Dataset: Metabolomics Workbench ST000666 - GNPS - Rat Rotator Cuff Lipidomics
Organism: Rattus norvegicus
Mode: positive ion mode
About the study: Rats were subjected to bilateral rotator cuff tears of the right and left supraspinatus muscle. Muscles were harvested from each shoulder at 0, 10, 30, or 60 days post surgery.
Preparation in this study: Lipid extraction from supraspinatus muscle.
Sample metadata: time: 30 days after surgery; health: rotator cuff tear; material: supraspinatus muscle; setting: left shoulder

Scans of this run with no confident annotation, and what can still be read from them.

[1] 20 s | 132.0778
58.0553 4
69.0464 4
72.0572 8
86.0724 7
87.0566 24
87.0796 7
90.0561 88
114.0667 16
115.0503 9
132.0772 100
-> Losses from the precursor: NH3 to 115.0503, H2O to 114.0667, CH3NO to 87.0566. By mass alone: 115.0503 C4H7N2O2+.

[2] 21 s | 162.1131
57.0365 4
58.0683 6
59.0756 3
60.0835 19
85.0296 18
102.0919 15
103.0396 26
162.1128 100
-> Composition C7H16NO3+; not identified further. A better scan would help confirm this.

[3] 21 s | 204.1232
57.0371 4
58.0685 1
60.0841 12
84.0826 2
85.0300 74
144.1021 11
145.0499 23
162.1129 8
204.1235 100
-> Composition C9H18NO4+; not identified further. A better scan would help confirm this.

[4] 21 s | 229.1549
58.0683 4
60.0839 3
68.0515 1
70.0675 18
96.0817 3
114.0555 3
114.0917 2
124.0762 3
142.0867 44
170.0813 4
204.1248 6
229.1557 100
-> [M]+ of C11H21N2O3; best candidate, uncertain: Tmap, CC(C(=O)N1CCCC1C(=O)[O-])[N+](C)(C)C. Class: Carboxylic acids and derivatives. Confidence 0.69.
Annotated peaks: 229.1557 precursor; 170.0813 C8H12NO3+; 142.0867 C7H12NO2+; 124.0762 C7H10NO+; 114.0555 C5H8NO2+; 96.0817 C6H10N+
Possible structures for C11H20N2O3 [M]+ (probability): 69% Tmap, CC(C(=O)N1CCCC1C(=O)[O-])[N+](C)(C)C; 31% something else

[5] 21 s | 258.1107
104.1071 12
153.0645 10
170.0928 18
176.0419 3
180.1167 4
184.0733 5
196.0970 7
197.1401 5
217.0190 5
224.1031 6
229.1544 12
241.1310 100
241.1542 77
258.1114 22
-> Composition C8H21NO6P+; not identified further. A better scan would help confirm this. Much of the strong signal is not assigned to this ion.

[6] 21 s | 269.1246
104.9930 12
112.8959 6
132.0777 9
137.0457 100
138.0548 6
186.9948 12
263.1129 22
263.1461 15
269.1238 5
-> Tentative formulas, best first: C11H17N4O4+, score 0.42.

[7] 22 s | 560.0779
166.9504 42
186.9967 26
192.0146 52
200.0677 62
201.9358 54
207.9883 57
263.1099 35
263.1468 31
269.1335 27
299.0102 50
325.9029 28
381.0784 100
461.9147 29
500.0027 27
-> Tentative composition C15H24N5O14P2+. A better scan would help confirm this.

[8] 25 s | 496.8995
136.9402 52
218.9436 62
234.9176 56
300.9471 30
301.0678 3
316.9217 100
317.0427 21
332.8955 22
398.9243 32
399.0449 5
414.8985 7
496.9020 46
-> Likely inorganic or metal-containing ion. Confidence 0.80.

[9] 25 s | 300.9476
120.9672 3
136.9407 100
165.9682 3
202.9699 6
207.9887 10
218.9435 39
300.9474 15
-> Likely inorganic or metal-containing ion. Confidence 0.80.

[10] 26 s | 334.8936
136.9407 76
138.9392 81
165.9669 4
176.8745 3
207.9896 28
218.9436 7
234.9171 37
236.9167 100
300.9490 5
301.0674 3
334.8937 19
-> Likely inorganic or metal-containing ion. Confidence 0.80.

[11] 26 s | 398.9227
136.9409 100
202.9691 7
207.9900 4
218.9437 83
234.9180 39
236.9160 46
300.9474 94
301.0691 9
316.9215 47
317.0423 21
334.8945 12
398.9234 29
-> Likely inorganic or metal-containing ion. Confidence 0.80.

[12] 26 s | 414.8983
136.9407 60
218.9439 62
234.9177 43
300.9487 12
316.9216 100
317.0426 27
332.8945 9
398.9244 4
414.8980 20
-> Likely inorganic or metal-containing ion. Confidence 0.80.

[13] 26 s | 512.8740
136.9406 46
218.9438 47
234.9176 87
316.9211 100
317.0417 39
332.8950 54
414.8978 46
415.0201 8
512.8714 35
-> Likely inorganic or metal-containing ion. Confidence 0.80.

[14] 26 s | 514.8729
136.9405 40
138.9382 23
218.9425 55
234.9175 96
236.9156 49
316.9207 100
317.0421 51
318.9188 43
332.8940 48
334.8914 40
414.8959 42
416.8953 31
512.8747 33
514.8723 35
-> Likely inorganic or metal-containing ion. Confidence 0.80.

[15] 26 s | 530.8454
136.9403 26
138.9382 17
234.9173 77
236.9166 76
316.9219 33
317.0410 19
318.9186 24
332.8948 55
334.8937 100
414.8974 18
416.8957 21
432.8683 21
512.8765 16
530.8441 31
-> Likely inorganic or metal-containing ion. Confidence 0.80.

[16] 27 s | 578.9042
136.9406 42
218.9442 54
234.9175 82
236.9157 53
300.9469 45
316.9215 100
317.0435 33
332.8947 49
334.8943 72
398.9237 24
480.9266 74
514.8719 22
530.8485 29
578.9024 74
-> Likely inorganic or metal-containing ion. Confidence 0.80.

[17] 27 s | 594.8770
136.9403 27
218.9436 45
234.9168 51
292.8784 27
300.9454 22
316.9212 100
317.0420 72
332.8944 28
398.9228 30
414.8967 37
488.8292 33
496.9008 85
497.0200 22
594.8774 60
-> Likely inorganic or metal-containing ion. Confidence 0.80.

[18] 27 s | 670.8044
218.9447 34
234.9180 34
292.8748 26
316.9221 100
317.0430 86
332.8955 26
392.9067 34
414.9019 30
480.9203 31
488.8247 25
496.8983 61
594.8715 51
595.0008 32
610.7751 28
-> Likely inorganic or metal-containing ion. Confidence 0.65.

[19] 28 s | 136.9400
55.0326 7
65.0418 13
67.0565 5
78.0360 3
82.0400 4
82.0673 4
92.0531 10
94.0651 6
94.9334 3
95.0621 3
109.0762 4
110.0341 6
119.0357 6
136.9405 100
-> Unassigned.

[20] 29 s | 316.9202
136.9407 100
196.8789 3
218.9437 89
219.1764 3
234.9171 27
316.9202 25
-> Likely salt cluster ion: C4H9O8PNaK2+. Confidence 0.97.

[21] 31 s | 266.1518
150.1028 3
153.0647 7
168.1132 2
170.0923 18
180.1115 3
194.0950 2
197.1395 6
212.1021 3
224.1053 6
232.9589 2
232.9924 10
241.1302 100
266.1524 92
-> Composition C13H25KNO2+; not identified further. This ion alone may not settle the call. Much of the strong signal is not assigned to this ion.

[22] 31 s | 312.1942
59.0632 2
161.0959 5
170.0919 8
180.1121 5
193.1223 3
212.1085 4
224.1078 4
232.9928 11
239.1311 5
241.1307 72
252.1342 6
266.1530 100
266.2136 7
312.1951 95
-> Tentative composition C18H27NNaO2+. Confidence 0.66.
Annotated peaks: 312.1951 precursor; 266.1530 C16H21NNaO+; 161.0959 C11H13O+

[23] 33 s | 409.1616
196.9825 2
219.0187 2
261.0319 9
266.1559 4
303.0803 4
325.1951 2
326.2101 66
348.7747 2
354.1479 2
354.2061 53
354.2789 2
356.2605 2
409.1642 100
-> Tentative composition C22H26NaO6+. This ion alone may not settle the call. Much of the strong signal is not assigned to this ion.

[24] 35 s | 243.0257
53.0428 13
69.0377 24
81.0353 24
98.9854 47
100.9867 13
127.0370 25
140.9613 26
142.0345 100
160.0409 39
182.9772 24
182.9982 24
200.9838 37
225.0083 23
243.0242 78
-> No annotation.

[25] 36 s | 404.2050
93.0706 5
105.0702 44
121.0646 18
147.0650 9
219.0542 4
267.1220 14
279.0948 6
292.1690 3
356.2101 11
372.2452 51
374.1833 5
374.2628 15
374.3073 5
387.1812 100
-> Tentative composition C22H30NO6+. A better scan would help confirm this. Confidence 0.73.
Annotated peaks: 387.1812 C22H27O6+; 267.1220 C14H19O5+; 147.0650 C6H11O4+; 121.0646 C8H9O+; 105.0702 C8H9+; 93.0706 C7H9+
Possible structures for C22H26O6 [M+NH4]+ (probability): 30% Cc1ccc(C2OC3COC(c4ccc(C)cc4)OC3C(C(O)CO)O2)cc1; 4% Cc1cccc(C2OC3COC(c4cccc(C)c4)OC3C(C(O)CO)O2)c1; 3% Cc1ccccc1C1OC2COC(c3ccccc3C)OC2C(C(O)CO)O1; 3% Cc1ccc(C2OCC(C3OC(c4ccc(C)cc4)OC3C(O)CO)O2)cc1; 60% something else

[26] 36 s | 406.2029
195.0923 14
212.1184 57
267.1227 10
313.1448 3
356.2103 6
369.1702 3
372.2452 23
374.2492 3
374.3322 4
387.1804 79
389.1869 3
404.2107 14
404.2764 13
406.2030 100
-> Tentative composition C26H24N5+. A better scan would help confirm this.

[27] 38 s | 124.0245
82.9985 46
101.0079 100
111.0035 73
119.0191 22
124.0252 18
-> Likely magnesium adduct ion: MgC4H6NO2+. Confidence 0.80.

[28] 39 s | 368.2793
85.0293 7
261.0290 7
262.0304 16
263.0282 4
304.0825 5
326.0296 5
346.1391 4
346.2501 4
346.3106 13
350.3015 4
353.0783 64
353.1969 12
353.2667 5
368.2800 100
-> Tentative composition C21H38NO4+. A better scan would help confirm this. Much of the strong signal is not assigned to this ion.

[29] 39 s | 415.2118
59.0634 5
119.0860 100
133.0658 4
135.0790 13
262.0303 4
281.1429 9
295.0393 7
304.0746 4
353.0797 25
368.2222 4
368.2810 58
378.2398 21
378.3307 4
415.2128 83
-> Tentative composition C24H31O6+.
